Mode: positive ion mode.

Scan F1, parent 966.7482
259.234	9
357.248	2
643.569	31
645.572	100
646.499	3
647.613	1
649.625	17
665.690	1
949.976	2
Best ion formula, uncertain: C56H105NO9P+. Retention 71.2 min.
Peaks: 649.625: C46H81O+

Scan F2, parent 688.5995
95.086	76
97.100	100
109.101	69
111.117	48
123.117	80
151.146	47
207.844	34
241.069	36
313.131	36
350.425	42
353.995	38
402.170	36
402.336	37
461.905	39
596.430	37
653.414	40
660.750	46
Best ion formula, uncertain: C47H78NO2+. Retention 70.7 min.

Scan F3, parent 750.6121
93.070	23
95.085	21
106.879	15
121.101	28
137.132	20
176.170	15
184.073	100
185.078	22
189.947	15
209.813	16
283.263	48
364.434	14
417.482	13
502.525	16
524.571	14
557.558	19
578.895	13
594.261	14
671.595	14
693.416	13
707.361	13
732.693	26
Low-mass fragments fit 137.132 C10H17+, 121.101 C9H13+, 95.085 C7H11+, 93.070 C7H9+. Retention 71.0 min.

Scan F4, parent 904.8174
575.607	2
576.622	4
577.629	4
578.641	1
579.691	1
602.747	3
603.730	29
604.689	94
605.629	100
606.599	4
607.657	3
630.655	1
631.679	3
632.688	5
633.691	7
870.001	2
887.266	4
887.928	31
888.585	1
Best ion formula, uncertain: C57H108NO6+. What was isolated is the M+2 isotope of that ion. Retention 70.9 min.

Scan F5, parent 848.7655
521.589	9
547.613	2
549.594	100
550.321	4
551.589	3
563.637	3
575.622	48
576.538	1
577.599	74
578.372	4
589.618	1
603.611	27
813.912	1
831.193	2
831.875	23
Composition C53H102NO6+; not identified further. A better scan would help confirm this. Retention 70.0 min.

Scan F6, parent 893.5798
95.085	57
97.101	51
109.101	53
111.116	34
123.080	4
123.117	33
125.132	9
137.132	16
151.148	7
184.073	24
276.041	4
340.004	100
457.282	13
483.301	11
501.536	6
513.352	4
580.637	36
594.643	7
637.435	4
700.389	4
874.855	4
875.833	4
Low-mass fragments fit 151.148 C11H19+, 137.132 C10H17+, 125.132 C9H17+, 123.117 C9H15+, 111.116 C8H15+, 109.101 C8H13+, 97.101 C7H13+, 95.085 C7H11+. Retention 70.2 min.

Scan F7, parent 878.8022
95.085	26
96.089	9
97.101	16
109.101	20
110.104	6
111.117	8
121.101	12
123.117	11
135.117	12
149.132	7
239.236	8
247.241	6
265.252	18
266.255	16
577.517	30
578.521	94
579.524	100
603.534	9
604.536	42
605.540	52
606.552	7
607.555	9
Low-mass fragments fit 149.132 C11H17+, 135.117 C10H15+, 123.117 C9H15+, 121.101 C9H13+, 111.117 C8H15+, 109.101 C8H13+, 97.101 C7H13+, 95.085 C7H11+. Retention 70.8 min.

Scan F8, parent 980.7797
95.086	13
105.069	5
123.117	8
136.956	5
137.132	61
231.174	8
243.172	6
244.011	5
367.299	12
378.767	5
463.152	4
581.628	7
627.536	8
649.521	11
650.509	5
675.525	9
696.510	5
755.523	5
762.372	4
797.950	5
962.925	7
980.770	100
Low-mass fragments fit 137.132 C10H17+, 123.117 C9H15+, 105.069 C8H9+, 95.086 C7H11+. Retention 70.0 min.

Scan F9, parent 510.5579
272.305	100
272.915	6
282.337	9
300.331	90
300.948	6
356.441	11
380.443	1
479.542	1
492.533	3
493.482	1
Composition C34H72NO+; not identified further. A better scan would help confirm this. Some main peaks are unassigned, so the spectrum may be mixed. Retention 71.0 min.

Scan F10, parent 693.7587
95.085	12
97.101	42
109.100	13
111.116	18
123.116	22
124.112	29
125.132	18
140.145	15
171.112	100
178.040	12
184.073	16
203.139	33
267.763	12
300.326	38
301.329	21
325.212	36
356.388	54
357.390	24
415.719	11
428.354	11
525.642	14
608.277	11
Low-mass fragments fit 125.132 C9H17+, 124.112 C8H14N+, 123.116 C9H15+, 111.116 C8H15+, 97.101 C7H13+, 95.085 C7H11+. Retention 70.6 min.

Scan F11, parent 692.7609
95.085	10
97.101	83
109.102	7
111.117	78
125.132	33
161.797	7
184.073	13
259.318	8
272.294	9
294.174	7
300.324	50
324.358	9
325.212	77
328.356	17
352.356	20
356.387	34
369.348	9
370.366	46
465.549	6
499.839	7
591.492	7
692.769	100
Likely inorganic or metal-containing ion. A better scan would help confirm this. Retention 70.7 min.

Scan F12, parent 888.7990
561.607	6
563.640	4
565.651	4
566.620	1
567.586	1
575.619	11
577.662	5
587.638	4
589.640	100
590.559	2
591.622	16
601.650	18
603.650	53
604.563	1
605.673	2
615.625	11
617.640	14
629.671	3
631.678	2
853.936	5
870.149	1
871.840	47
Best ion formula, uncertain: C56H106NO6+. Retention 70.6 min.

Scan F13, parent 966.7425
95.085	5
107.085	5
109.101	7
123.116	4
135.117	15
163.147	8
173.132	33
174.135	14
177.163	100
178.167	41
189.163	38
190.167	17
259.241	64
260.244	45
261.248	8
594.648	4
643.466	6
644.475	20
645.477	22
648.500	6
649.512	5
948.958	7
Low-mass fragments fit 173.132 C13H17+, 163.147 C12H19+, 135.117 C10H15+, 109.101 C8H13+, 107.085 C8H11+, 95.085 C7H11+. Retention 70.2 min.

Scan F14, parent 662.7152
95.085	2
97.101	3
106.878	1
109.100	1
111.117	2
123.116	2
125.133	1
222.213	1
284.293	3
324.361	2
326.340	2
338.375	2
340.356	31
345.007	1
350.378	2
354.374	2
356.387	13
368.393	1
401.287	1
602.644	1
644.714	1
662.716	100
Best ion formula, uncertain: C45H92NO+. Retention 70.6 min.
Chance of each structure for C45H91NO [M+H]+: CCCCCCCCCCCCCCCCCCCCCCCNC(=O)CCCCCCCCCCCCCCCCCCCCC (in silico) 0.17; none of these 0.83
Peaks: 662.716: C45H92NO+ precursor; 356.387: C23H50NO+; 354.374: C23H48NO+; 350.378: C24H48N+; 340.356: C22H46NO+; 326.340: C21H44NO+; 324.361: C22H46N+; 123.116: C9H15+; 111.117: C8H15+; 109.100: C8H13+; 97.101: C7H13+; 95.085: C7H11+

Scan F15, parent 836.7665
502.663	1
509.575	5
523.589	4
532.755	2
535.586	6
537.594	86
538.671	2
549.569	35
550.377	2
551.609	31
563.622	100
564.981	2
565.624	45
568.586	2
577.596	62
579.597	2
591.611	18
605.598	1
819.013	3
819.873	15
Composition C52H102NO6+; not identified further. A better scan would help confirm this. Retention 70.3 min.

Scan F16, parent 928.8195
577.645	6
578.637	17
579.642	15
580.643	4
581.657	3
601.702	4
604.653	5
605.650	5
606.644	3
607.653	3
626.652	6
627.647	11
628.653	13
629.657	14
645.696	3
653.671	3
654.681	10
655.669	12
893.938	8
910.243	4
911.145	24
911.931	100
Best ion formula, uncertain: C59H108NO6+. What was isolated is the M+2 isotope of that ion. Retention 70.6 min.

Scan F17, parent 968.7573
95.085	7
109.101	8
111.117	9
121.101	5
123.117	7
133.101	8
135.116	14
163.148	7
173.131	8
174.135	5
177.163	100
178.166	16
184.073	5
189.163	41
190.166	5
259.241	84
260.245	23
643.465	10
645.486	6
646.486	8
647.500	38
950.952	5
Best ion formula, uncertain: C63H100NO6+. Retention 70.5 min.

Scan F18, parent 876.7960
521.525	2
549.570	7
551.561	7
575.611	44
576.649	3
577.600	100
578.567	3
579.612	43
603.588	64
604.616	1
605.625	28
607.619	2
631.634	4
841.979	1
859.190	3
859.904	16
Composition C55H106NO6+; not identified further. A better scan would help confirm this. Retention 71.2 min.

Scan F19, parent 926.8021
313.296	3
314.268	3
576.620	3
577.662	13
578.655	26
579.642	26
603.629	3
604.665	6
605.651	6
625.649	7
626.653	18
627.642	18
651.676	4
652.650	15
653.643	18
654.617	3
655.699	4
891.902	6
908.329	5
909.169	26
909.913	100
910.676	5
Best ion formula, uncertain: C59H106NO6+. What was isolated is the M+2 isotope of that ion. Retention 70.0 min.

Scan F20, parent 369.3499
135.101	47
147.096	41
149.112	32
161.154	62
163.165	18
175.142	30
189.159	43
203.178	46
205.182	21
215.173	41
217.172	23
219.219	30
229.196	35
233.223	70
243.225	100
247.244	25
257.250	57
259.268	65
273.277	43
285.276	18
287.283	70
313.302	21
Composition C27H45+; not identified further. A better scan would help confirm this. Some main peaks are unassigned, so the spectrum may be mixed. Retention 70.8 min.

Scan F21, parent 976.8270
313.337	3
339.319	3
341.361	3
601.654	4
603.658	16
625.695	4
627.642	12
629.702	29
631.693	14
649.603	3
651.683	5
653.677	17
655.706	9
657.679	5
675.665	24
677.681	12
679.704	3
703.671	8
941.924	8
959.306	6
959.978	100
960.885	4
Best ion formula, uncertain: C63H110NO6+. Retention 70.4 min.

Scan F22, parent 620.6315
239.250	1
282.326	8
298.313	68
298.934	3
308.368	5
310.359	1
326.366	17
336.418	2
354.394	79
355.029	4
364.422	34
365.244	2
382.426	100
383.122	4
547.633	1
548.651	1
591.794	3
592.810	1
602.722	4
Best ion formula, uncertain: C41H82NO2+. Some main peaks are unassigned, so the spectrum may be mixed. Retention 70.4 min.

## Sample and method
Species: Homo sapiens
MS platform: LTQ Orbitrap Velos
Method: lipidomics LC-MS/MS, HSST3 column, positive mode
Material: primary lung fibroblasts
Treatment: icMERS-CoV infection
Time: 0 h
Data set: Primary human fibroblasts Lipidome response to an icMERS coronavirus (GNPS)
